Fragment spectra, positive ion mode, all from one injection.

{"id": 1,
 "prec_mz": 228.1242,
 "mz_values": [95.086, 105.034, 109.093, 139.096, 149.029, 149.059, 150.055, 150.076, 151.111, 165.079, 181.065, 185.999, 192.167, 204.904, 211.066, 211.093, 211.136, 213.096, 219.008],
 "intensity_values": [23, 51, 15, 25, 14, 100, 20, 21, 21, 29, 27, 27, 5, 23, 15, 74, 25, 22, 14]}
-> Best ion formula, uncertain: C11H18NO4+. This scan alone may not settle the call. RT 140 s.

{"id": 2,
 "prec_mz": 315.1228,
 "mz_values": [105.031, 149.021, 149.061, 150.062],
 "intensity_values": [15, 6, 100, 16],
 "ion": ["", "", "C9H9O2+ (loss of C9H10O3)", ""]}
-> Tentatively Diethylene glycol dibenzoate, O=C(OCCOCCOC(=O)c1ccccc1)c1ccccc1 (C18H18O5, [M+H]+). This scan alone may not settle the call. RT 152 s.
Candidates for C18H18O5 [M+H]+, with the chance of each: Diethylene glycol dibenzoate, O=C(OCCOCCOC(=O)c1ccccc1)c1ccccc1, p=61% | something else, p=39%

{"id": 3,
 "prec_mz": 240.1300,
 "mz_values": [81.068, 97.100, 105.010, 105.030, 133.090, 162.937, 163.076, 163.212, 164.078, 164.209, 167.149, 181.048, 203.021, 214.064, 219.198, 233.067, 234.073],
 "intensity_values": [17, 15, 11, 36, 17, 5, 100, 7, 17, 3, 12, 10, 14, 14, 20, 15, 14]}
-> Best ion formula, uncertain: C13H19O4+. What was isolated is the M+1 isotope of that ion. RT 135 s.

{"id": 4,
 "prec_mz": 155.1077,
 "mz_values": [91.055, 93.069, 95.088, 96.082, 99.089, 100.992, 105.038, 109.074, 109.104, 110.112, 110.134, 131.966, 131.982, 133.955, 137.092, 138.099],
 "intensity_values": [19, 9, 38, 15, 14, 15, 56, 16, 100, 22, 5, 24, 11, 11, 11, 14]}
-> Best ion formula, uncertain: C9H15O2+. This scan alone may not settle the call. Much of the strong signal is not assigned to this ion. RT 135 s.

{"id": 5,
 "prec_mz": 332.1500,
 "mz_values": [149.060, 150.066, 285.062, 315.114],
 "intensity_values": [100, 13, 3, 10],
 "ion": ["C9H9O2+ (loss of C9H13NO3)", "", "", ""]}
-> Likely formula C18H18O5 ([M+NH4]+, ion C18H22NO5+). RT 155 s.
Candidates for C18H18O5 [M+NH4]+, with the chance of each: Diethylene glycol dibenzoate, O=C(OCCOCCOC(=O)c1ccccc1)c1ccccc1, p=39% | something else, p=61%

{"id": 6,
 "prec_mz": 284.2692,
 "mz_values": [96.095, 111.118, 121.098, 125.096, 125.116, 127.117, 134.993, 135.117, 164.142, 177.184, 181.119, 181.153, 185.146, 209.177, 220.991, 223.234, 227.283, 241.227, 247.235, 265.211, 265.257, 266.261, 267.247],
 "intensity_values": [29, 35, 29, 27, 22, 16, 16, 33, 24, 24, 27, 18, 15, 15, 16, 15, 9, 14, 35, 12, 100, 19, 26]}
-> Low-mass fragments fit 111.118 C8H15+. No confident formula. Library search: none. RT 144 s.

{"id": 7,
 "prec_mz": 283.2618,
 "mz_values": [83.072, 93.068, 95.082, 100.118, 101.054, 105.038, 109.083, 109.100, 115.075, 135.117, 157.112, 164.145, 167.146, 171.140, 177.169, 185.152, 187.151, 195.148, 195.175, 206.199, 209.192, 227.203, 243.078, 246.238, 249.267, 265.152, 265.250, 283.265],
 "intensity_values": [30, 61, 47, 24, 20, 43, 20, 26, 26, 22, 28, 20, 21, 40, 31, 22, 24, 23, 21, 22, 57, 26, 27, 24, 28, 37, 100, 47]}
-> Best ion formula, uncertain: C18H35O2+. Much of the strong signal is not assigned to this ion. RT 138 s.

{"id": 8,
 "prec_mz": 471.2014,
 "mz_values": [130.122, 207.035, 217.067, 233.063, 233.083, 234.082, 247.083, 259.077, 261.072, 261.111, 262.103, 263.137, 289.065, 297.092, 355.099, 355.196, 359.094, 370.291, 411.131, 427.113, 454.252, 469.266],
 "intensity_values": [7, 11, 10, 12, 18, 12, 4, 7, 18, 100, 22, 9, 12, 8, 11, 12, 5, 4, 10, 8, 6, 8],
 "ion": ["", "", "", "", "C13H13O4+", "", "C10H15O7+", "", "C12H14NaO5+", "", "", "", "", "C12H18NaO7+ (loss of C12H14O)", "", "", "", "", "", "", "", ""]}
-> Likely formula C24H32O8 ([M+Na]+, ion C24H32NaO8+). This scan alone may not settle the call. RT 137 s.

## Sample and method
Mass spectrometer: maXis
Study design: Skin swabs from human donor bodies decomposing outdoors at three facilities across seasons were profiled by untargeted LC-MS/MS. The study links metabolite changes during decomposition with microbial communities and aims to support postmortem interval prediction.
Run type: blank
Method: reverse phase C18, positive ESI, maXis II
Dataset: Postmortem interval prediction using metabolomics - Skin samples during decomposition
